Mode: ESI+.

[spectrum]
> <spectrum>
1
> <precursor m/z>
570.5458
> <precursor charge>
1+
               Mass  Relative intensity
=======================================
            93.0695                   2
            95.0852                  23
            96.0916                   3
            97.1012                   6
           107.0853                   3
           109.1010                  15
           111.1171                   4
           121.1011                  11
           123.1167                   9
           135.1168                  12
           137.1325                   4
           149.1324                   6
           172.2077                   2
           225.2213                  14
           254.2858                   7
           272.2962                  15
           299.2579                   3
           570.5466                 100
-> By mass alone: 149.1324 C11H17+, 137.1325 C10H17+, 135.1168 C10H15+, 123.1167 C9H15+, 121.1011 C9H13+, 111.1171 C8H15+, 109.1010 C8H13+, 107.0853 C8H11+, 97.1012 C7H13+, 95.0852 C7H11+, 93.0695 C7H9+. RT = 22.7 min

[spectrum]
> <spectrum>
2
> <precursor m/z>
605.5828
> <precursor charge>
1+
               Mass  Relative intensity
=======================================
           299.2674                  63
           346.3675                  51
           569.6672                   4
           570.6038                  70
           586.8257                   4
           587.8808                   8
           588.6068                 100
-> Likely inorganic or metal-containing ion. A better scan would help confirm this. RT = 22.7 min

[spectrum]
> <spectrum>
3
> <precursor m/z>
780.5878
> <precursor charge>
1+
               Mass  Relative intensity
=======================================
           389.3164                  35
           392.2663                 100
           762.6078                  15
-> Ion formula probably C45H83NO7P+. RT = 22.8 min

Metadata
Acquired on: LTQ Velos ETD
Method: LC-MS/MS lipidomics, positive mode
Run type: pooled QC
Study: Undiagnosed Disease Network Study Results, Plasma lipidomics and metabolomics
